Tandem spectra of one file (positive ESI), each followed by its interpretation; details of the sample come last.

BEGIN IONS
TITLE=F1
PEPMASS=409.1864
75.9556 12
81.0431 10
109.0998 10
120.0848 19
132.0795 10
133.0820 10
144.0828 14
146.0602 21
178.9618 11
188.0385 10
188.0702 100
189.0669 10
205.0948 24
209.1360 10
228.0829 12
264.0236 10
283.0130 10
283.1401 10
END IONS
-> Ion C22H25N4O4+, likely [M+H]+ of C22H24N4O4; structure open. RT 157 s.

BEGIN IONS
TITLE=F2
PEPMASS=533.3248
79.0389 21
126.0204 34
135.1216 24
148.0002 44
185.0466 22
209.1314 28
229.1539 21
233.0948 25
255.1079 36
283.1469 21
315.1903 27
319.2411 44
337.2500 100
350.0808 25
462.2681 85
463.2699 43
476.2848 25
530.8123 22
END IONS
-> [M+NH4]+ of C26H45NO7S; a weak lead is Taurocholic acid, CC(CCC(=O)NCCS(=O)(=O)O)C1CCC2C3C(O)CC4CC(O)CCC4(C)C3CC(O)C12C or something close to it. Class: Steroids and steroid derivatives. RT 293 s.
Structure candidates for C26H45NO7S [M+NH4]+, most likely first: CC(CCC(=O)NCCS(=O)(=O)O)C1CCC2C3(O)CCC4CC(O)CCC4(C)C3CC(O)C12C: 15%; Taurocholic acid, CC(CCC(=O)NCCS(=O)(=O)O)C1CCC2C3C(O)CC4CC(O)CCC4(C)C3CC(O)C12C: 8%; CC(CCC(=O)NCCS(=O)(=O)O)C1CCC2C3CC(O)C4CC(O)CCC4(C)C3CC(O)C12C: 6%; not listed: 71%
Assigned peaks: 79.0389 = C2H7O3+; 185.0466 = C11H7NO2+•; 209.1314 = C8H21N2O2S+; 229.1539 = C11H21N2O3+; 233.0948 = C9H17N2O3S+; 255.1079 = C16H17NS+•; 315.1903 = C15H27N2O5+; 337.2500 = C19H33N2O3+ (C7H16O4S lost); 462.2681 = C26H40NO4S+ (H9NO3 lost)

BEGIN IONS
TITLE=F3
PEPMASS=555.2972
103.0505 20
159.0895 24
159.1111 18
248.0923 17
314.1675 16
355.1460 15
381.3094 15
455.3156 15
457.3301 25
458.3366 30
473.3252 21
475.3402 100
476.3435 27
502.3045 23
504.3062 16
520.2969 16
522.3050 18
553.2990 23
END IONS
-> The ion is C27H48NaO8S+. A better scan would help confirm this. RT 315 s.

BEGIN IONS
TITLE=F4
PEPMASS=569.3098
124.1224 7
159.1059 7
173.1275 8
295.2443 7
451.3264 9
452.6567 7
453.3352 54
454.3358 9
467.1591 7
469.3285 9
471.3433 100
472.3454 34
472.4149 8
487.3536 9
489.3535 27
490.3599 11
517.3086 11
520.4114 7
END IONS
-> Ion C28H50NaO8S+, likely [M+Na]+ of C28H50O8S; structure open. A better scan would help confirm this. RT 330 s.
Assigned peaks: 451.3264 = C23H47O8+ (C5H3NaS lost); 453.3352 = C25H50NaO3S+ (C3O5 lost); 471.3433 = C28H48NaO4+ (H2O4S lost); 489.3535 = C28H50NaO5+ (SO3 lost)

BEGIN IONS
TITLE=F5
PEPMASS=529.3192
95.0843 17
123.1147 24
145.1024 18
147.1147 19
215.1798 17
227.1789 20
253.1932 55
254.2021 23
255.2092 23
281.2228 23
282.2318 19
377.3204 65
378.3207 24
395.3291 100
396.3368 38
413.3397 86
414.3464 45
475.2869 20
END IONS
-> Precursor loses 3 H2O to 475.2869. RT 333 s.

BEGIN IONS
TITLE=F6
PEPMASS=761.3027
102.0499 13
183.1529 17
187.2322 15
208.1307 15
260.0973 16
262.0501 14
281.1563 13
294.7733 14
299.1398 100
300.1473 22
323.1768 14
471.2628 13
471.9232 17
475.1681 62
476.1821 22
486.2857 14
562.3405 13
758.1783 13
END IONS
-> Best ion formula, uncertain: C39H45N4O12+. RT 359 s.
Structure candidates for C39H44N4O12 [M+H]+, most likely first: Bilirubin glucuronide, C=CC1=C(C)C(=Cc2[nH]c(Cc3[nH]c(C=C4NC(=O)C(C)=C4C=C)c(C)c3CCC(=O)O)c(CCC(=O)OC3OC(C(=O)O)C(O)C(O)C3O)c2C)NC1=O: 14%; mono(glucosyluronic acid)bilirubin, C=CC1=C(C)C(=Cc2[nH]c(Cc3[nH]c(C=C4NC(=O)C(C)=C4C=C)c(C)c3CCC(=O)OC3OC(C(=O)O)C(O)C(O)C3O)c(CCC(=O)O)c2C)NC1=O: 9%; C=CC1=C(C)C(=Cc2[nH]c(Cc3[nH]c(C=C4NC(=O)C(C)=C4C=C)c(C)c3CCC(=O)O)c(CCC(=O)OC3C(O)OC(C(=O)O)C(O)C3O)c2C)NC1=O: 6%; C=CC1=C(C)C(=Cc2[nH]c(Cc3[nH]c(C=C4NC(=O)C(C)=C4C=C)c(C)c3CCC(=O)OC3C(O)C(O)OC(C(=O)O)C3O)c(CCC(=O)O)c2C)NC1=O: 4%; not listed: 67%
Assigned peaks: 260.0973 = C7H18NO9+; 299.1398 = C17H19N2O3+; 300.1473 = C17H20N2O3+•; 323.1768 = C20H23N2O2+; 471.2628 = C30H35N2O3+; 475.1681 = C18H27N4O11+; 476.1821 = C26H26N3O6+

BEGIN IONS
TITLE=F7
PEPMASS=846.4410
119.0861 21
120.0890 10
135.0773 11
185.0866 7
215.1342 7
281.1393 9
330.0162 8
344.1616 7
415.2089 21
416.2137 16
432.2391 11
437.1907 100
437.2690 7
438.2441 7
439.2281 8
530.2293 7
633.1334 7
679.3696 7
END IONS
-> Best ion formula, uncertain: C48H64NO12+. Another ion of the same compound would help confirm this. RT 373 s.
Assigned peaks: 119.0861 = C9H11+; 281.1393 = C15H21O5+; 416.2137 = C16H34NO11+; 432.2391 = C24H34NO6+; 437.1907 = C33H25O+; 437.2690 = C28H37O4+; 438.2441 = C30H32NO2+; 439.2281 = C30H31O3+; 679.3696 = C36H55O12+ (C12H9N lost)

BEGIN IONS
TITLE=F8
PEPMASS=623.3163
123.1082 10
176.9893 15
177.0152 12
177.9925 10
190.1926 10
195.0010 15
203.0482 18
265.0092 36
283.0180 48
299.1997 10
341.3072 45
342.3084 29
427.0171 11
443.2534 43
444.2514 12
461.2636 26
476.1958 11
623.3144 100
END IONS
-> Best ion formula, uncertain: C27H53NaO12P+. A better scan would help confirm this. RT 437 s.

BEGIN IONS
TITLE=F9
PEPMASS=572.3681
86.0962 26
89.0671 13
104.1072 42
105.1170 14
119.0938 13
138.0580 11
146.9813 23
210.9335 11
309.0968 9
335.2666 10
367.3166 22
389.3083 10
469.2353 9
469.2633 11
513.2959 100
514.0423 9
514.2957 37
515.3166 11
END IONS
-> The ion is C28H56NNaO7P+. RT 455 s.
Assigned peaks: 86.0962 = C5H12N+; 104.1072 = C5H14NO+; 146.9813 = C2H5NaO4P+; 367.3166 = C21H44NaO3+; 513.2959 = C25H47NaO7P+ (C3H9N lost)

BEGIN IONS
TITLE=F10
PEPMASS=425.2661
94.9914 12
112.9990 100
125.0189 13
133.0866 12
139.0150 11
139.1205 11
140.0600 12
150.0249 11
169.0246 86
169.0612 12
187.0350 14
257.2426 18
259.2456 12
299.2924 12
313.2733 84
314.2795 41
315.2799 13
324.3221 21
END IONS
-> [M+H]+ of C20H41O7P; probably CCCCCCCCCCCCCCCC(=O)OCC(O)COP(=O)(O)OC or a near isomer. RT 458 s.

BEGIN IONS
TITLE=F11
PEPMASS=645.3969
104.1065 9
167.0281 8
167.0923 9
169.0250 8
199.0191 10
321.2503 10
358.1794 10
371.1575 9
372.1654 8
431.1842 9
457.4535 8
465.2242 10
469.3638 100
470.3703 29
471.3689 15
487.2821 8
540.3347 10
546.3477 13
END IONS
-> Best ion formula, uncertain: C35H58NaO9+. A better scan would help confirm this. RT 465 s.
Assigned peaks: 167.0923 = C6H15O5+; 169.0250 = C9H6NaO2+; 469.3638 = C29H50NaO3+ (C6H8O6 lost); 471.3689 = C27H51O6+ (C8H7NaO3 lost)

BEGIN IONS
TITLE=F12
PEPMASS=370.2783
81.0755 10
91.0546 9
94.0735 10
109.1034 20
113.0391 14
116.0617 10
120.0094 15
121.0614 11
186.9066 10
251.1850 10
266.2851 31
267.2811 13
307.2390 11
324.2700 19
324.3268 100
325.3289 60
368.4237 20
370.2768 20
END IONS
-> Low-mass fragments fit 113.0391 C9H5+, 91.0546 C7H7+. RT 484 s.

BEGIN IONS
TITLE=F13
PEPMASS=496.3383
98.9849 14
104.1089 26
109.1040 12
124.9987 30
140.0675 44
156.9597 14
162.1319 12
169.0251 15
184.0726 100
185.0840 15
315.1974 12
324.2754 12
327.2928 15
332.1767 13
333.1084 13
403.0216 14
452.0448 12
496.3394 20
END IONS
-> Best ion formula, uncertain: C24H51NO7P+. RT 485 s.

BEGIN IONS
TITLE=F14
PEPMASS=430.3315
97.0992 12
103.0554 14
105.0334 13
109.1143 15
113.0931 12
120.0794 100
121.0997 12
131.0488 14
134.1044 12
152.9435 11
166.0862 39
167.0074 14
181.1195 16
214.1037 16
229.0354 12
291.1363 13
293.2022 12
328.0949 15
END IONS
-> The ion is C27H44NO3+. RT 540 s.

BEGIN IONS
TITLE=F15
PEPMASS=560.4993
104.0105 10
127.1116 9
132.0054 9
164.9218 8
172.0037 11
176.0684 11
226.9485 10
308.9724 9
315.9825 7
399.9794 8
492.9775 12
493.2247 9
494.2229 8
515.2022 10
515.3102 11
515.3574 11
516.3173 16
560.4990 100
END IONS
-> Best ion formula, uncertain: C34H67NNaO3+. Another ion of the same compound would help confirm this. RT 764 s.

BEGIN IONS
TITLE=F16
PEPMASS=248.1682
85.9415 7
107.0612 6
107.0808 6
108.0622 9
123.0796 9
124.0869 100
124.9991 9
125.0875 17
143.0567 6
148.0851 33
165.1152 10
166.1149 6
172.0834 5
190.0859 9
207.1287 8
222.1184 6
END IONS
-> Low-mass fragments fit 107.0808 C3H11N2O2+. RT 793 s.

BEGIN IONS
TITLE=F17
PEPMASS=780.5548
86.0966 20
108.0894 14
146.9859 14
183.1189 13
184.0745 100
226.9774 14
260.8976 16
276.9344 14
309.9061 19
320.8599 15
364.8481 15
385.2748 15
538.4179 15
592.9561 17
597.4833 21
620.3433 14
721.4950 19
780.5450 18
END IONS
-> Best ion formula, uncertain: C44H79NO8P+. Some main peaks are unassigned, so the spectrum may be mixed. RT 795 s.

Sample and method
Organism: Mus musculus
MS platform: maXis
Material: duodenum tissue
Extract: methanol-water (7:3)
Method: C18 reverse phase, ESI positive, maXis impact HD
Genotype: germ free
Data set: GF vs. SPF Mouse Duodenum
